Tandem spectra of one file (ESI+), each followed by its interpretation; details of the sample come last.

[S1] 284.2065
#1 284.2074/3 C12H30NO6+ precursor
#2 240.1520/15
#3 239.1486/100 C10H23O6+ loss of C2H7N
#4 195.1229/5 C8H19O5+ loss of C4H11NO
#5 177.1120/10
#6 151.0966/5 C6H15O4+ loss of C6H15NO2
#7 134.0894/4
#8 133.0859/51
#9 103.0405/4
#10 89.0602/60 C4H9O2+ loss of C8H21NO4
Result: [M+NH4]+ of C12H26O6; best candidate, uncertain: 3,6,9,12,15-Pentaoxaheptadecan-1-ol, CCOCCOCCOCCOCCOCCO. Likely class: Organooxygen compounds. Eluted at 54 s.
Ranked candidates for C12H26O6 [M+NH4]+: 3,6,9,12,15-Pentaoxaheptadecan-1-ol, CCOCCOCCOCCOCCOCCO, p=0.55; none of these, p=0.45

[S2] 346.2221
#1 346.2216/66 C17H32NO6+ precursor
#2 203.0240/4
#3 151.0754/29 C9H11O2+ loss of C8H21NO4
#4 145.0514/8
#5 123.1170/18 C9H15+
#6 103.0958/3
#7 102.0917/100 C5H12NO+
#8 85.0297/6
#9 81.0711/6
Result: C17H32NO6+; most likely C17H31NO6 as [M+H]+. No structure assigned. A better scan would help confirm this. Eluted at 55 s.
Ranked candidates for C17H31NO6 [M+H]+: CC1(C)CC(OC(=O)CCC(=O)OCCO)CC(C)(C)N1CCO (in silico), p=0.14; CC1(C)CC(OCCOC(=O)CCC(=O)O)CC(C)(C)N1CCO (in silico), p=0.05; none of these, p=0.81

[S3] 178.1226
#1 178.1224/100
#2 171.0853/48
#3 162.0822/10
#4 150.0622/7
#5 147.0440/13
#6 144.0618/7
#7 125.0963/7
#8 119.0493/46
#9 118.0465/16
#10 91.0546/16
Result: Best ion formula, uncertain: C11H16NO+. Eluted at 56 s.

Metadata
Organism or sample type: Homo sapiens
Acquired on: Q Exactive
Study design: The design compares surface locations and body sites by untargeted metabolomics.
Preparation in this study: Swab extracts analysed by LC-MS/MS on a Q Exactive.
Material: skin swab
Area: right
Dataset: MS Human habitat Group 3
Keywords: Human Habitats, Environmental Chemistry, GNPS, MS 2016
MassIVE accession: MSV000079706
